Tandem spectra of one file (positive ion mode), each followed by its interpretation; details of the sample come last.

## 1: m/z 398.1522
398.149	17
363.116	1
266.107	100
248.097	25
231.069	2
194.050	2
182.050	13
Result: Likely 2-Methylthioribosyl-trans-zeatin, CSc1nc(NCC=C(C)CO)c2ncn(C3OC(CO)C(O)C3O)c2n1 (C16H23N5O5S, [M+H]+). (p = 0.71). tR 1640 s.
Chance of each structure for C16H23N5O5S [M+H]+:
  2-Methylthioribosyl-trans-zeatin, CSc1nc(NCC=C(C)CO)c2ncn(C3OC(CO)C(O)C3O)c2n1 (71%)
  something else (29%)

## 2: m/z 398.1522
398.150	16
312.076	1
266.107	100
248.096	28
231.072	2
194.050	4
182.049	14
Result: Likely 2-Methylthioribosyl-trans-zeatin, CSc1nc(NCC=C(C)CO)c2ncn(C3OC(CO)C(O)C3O)c2n1 (C16H23N5O5S, [M+H]+). (p = 0.71). tR 1638 s.
Chance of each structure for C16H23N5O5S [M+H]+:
  2-Methylthioribosyl-trans-zeatin, CSc1nc(NCC=C(C)CO)c2ncn(C3OC(CO)C(O)C3O)c2n1 (71%)
  something else (29%)

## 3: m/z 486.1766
323.142	4
313.129	4
304.902	3
255.116	31	C12H19N2O2S+
238.090	10	C12H16NO2S+
237.106	6	C12H17N2OS+
204.069	12
190.053	3
170.064	28	C8H12NOS+
152.053	5	C8H10NS+
146.028	15	C5H8NO2S+
144.048	5	C6H10NOS+
118.032	30	C4H8NOS+
103.049	3
86.061	100	C4H8NO+
76.022	15	C2H6NS+
69.034	6	C4H5O+
Result: Best ion formula, uncertain: C21H32N3O6S2+. (p = 0.65). tR 1637 s.

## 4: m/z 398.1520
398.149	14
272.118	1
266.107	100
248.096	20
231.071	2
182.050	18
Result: Likely 2-Methylthioribosyl-trans-zeatin, CSc1nc(NCC=C(C)CO)c2ncn(C3OC(CO)C(O)C3O)c2n1 (C16H23N5O5S, [M+H]+). (p = 0.71). tR 1637 s.
Chance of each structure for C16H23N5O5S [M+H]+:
  2-Methylthioribosyl-trans-zeatin, CSc1nc(NCC=C(C)CO)c2ncn(C3OC(CO)C(O)C3O)c2n1 (71%)
  something else (29%)

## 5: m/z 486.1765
347.754	3
323.142	4
255.116	34
238.091	10	C12H16NO2S+
237.106	15	C12H17N2OS+
204.070	10	C8H14NO3S+
190.053	4
186.059	3
170.064	32	C8H12NOS+
168.048	3
166.885	3
152.053	9	C8H10NS+
146.027	16	C5H8NO2S+
144.048	5	C6H10NOS+
125.932	2
118.033	34	C4H8NOS+
86.061	100	C4H8NO+
81.882	2
76.022	11	C2H6NS+
69.034	8	C4H5O+
63.948	2
Result: Best ion formula, uncertain: C21H32N3O6S2+. (p = 0.65). tR 1642 s.

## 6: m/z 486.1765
446.164	3
436.498	2
323.141	4	C19H19N2O3+ loss of C2H13NO3S2
259.965	3
255.813	2
255.116	43
238.090	16	C12H16NO2S+
237.106	14	C12H17N2OS+
204.069	15	C8H14NO3S+
190.052	4
170.064	42	C8H12NOS+
168.047	4
152.053	12	C8H10NS+
146.027	18	C5H8NO2S+
144.048	13	C6H10NOS+
118.033	33	C4H8NOS+
86.061	100	C4H8NO+
76.022	13	C2H6NS+
69.034	9	C4H5O+
57.936	2
Result: Best ion formula, uncertain: C21H32N3O6S2+. (p = 0.65). tR 1643 s.

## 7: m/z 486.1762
323.143	4
307.081	3
290.860	3
255.116	39	C12H19N2O2S+
239.086	4
238.090	17	C12H16NO2S+
237.107	13	C12H17N2OS+
204.069	13	C8H14NO3S+
170.063	39	C8H12NOS+
168.048	6	C8H10NOS+
162.058	5	C6H12NO2S+
152.053	12	C8H10NS+
146.027	13	C5H8NO2S+
144.048	7	C6H10NOS+
118.033	30	C4H8NOS+
86.975	3
86.061	100	C4H8NO+
82.874	2
76.022	12	C2H6NS+
69.034	9	C4H5O+
Result: Best ion formula, uncertain: C21H32N3O6S2+. (p = 0.65). tR 1644 s.

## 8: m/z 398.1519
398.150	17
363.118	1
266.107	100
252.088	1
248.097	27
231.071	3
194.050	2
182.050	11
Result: Likely 2-Methylthioribosyl-trans-zeatin, CSc1nc(NCC=C(C)CO)c2ncn(C3OC(CO)C(O)C3O)c2n1 (C16H23N5O5S, [M+H]+). (p = 0.71). tR 1643 s.
Chance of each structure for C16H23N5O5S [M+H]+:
  2-Methylthioribosyl-trans-zeatin, CSc1nc(NCC=C(C)CO)c2ncn(C3OC(CO)C(O)C3O)c2n1 (71%)
  something else (29%)

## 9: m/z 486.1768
413.505	3
381.742	3
323.144	6	C16H23N2O3S+ loss of C5H9NO3S
313.127	3
255.116	34
238.090	13	C12H16NO2S+
237.106	11	C12H17N2OS+
204.069	11	C8H14NO3S+
190.054	4	C7H12NO3S+
186.059	4
170.064	37	C8H12NOS+
169.051	3
168.048	6	C8H10NOS+
152.053	12	C8H10NS+
146.027	15	C5H8NO2S+
144.048	6	C6H10NOS+
127.098	3
118.032	26	C4H8NOS+
86.061	100	C4H8NO+
76.022	5	C2H6NS+
69.034	10	C4H5O+
66.097	2
57.061	2
51.948	2
Result: Best ion formula, uncertain: C21H32N3O6S2+. (p = 0.65). tR 1638 s.

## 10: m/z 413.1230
350.130	4
284.079	8	C13H18NO2S2+ loss of C5H7NO3
282.062	18	C13H16NO2S2+ loss of C5H9NO3
250.090	14	C13H16NO2S+ loss of C5H9NO3S
220.080	5	C12H14NOS+ loss of C6H11NO4S
219.072	6
215.208	3
208.043	5	C10H10NO2S+
189.115	7
187.100	6
186.093	4
182.064	100	C9H12NOS+
174.905	3
173.908	3
162.073	4
160.076	15	C10H10NO+
146.060	29	C9H8NO+
119.073	6
118.065	17	C8H8N+
76.065	3
54.945	3
Result: Best ion formula, uncertain: C18H25N2O5S2+. (p = 0.65). tR 1637 s.

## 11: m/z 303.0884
285.034	11
267.064	3
241.043	64
239.027	12
213.049	10
208.063	12
181.881	2
175.076	100	C11H11O2+ loss of C5H4O4
172.022	2
111.008	55	C5H3O3+ loss of C11H12O3
68.998	3
Result: Ion C16H15O6+, likely [M+H]+ of C16H14O6; structure open. (p = 0.89). tR 1636 s.
Chance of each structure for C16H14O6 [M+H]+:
  CC1(O)CC(=O)c2c(O)cccc2C1c1cc(O)cc(=O)o1 (25%)
  CC1(O)CC(=O)c2c(Cc3cc(O)cc(=O)o3)cccc2O1 (10%)
  Mutactin, Cc1cc(O)c2c(c1-c1cc(=O)cc(O)o1)CC(O)CC2=O (10%)
  Cc1c(-c2cc(O)cc(=O)o2)c(O)cc2c1C(O)(O)CC=C2 (8%)
  something else (47%)

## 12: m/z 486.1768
466.523	3
323.144	4
311.947	3
255.116	35	C12H19N2O2S+
238.090	14	C12H16NO2S+
237.106	11	C12H17N2OS+
204.070	13	C8H14NO3S+
190.053	4
170.064	35	C8H12NOS+
168.048	10	C8H10NOS+
162.058	3
152.053	12	C8H10NS+
146.027	17	C5H8NO2S+
144.048	6	C6H10NOS+
126.836	3
118.032	29	C4H8NOS+
86.061	100	C4H8NO+
76.022	12	C2H6NS+
69.034	10	C4H5O+
Result: Best ion formula, uncertain: C21H32N3O6S2+. (p = 0.65). tR 1640 s.

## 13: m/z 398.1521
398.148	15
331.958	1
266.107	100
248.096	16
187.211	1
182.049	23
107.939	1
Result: Likely 2-Methylthioribosyl-trans-zeatin, CSc1nc(NCC=C(C)CO)c2ncn(C3OC(CO)C(O)C3O)c2n1 (C16H23N5O5S, [M+H]+). (p = 0.71). tR 1635 s.
Chance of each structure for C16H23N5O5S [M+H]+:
  2-Methylthioribosyl-trans-zeatin, CSc1nc(NCC=C(C)CO)c2ncn(C3OC(CO)C(O)C3O)c2n1 (71%)
  something else (29%)

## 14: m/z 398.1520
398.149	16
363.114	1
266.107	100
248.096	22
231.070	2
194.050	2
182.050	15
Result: Likely 2-Methylthioribosyl-trans-zeatin, CSc1nc(NCC=C(C)CO)c2ncn(C3OC(CO)C(O)C3O)c2n1 (C16H23N5O5S, [M+H]+). (p = 0.71). tR 1641 s.
Chance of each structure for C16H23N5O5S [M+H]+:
  2-Methylthioribosyl-trans-zeatin, CSc1nc(NCC=C(C)CO)c2ncn(C3OC(CO)C(O)C3O)c2n1 (71%)
  something else (29%)

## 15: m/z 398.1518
398.150	21	precursor
266.107	100	C11H16N5OS+ (piece *n1cnc2c(NCC=C(C)CO)nc(SC)nc21)
252.086	1
248.097	23
231.071	1
194.050	1
189.111	1
182.050	12	C6H8N5S+
Result: Likely 2-Methylthioribosyl-trans-zeatin, CSc1nc(NCC=C(C)CO)c2ncn(C3OC(CO)C(O)C3O)c2n1 (C16H23N5O5S, [M+H]+). (p = 0.71). tR 1644 s.
Chance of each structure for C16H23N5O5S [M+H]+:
  2-Methylthioribosyl-trans-zeatin, CSc1nc(NCC=C(C)CO)c2ncn(C3OC(CO)C(O)C3O)c2n1 (71%)
  something else (29%)

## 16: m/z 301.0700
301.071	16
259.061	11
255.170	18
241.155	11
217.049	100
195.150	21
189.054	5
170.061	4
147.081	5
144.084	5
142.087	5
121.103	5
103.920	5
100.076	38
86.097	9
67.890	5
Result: Fragments with one fitting formula: 100.076 C5H10NO+, 86.097 C5H12N+. No formula scored well. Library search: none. tR 1645 s.

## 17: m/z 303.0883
285.078	2
285.033	7
267.067	2
241.043	46
240.065	2
239.028	7
215.071	2
213.048	7
208.063	8
199.075	3
175.076	100	C11H11O2+ loss of C5H4O4
172.022	2
160.022	3
157.049	1
111.008	75	C5H3O3+ loss of C11H12O3
68.998	6	C3HO2+
Result: Ion C16H15O6+, likely [M+H]+ of C16H14O6; structure open. (p = 0.89). tR 1638 s.
Chance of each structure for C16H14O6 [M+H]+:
  CC1(O)CC(=O)c2c(O)cccc2C1c1cc(O)cc(=O)o1 (25%)
  CC1(O)CC(=O)c2c(Cc3cc(O)cc(=O)o3)cccc2O1 (10%)
  Mutactin, Cc1cc(O)c2c(c1-c1cc(=O)cc(O)o1)CC(O)CC2=O (10%)
  Cc1c(-c2cc(O)cc(=O)o2)c(O)cc2c1C(O)(O)CC=C2 (8%)
  something else (47%)

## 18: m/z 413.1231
325.103	3
284.077	6	C13H18NO2S2+ loss of C5H7NO3
282.061	14	C13H16NO2S2+ loss of C5H9NO3
280.733	2
250.089	17	C13H16NO2S+ loss of C5H9NO3S
220.079	11	C12H14NOS+ loss of C6H11NO4S
208.044	5	C10H10NO2S+
189.115	4
187.099	5
182.064	100	C9H12NOS+
168.048	3
165.061	3
160.076	10	C10H10NO+
146.060	24	C9H8NO+
138.173	2
118.065	17	C8H8N+
109.908	2
100.881	2
Result: Best ion formula, uncertain: C18H25N2O5S2+. (p = 0.65). tR 1635 s.

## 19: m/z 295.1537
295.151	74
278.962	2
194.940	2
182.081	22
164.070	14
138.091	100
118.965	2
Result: No formula scored well. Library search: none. tR 1645 s.

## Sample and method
Sample origin: Streptomyces coelicolor
Acquired on: Diones UltiMate 3000
Preparation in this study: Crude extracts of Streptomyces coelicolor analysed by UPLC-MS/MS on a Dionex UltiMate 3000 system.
Data set: Streptomyces data August 2019
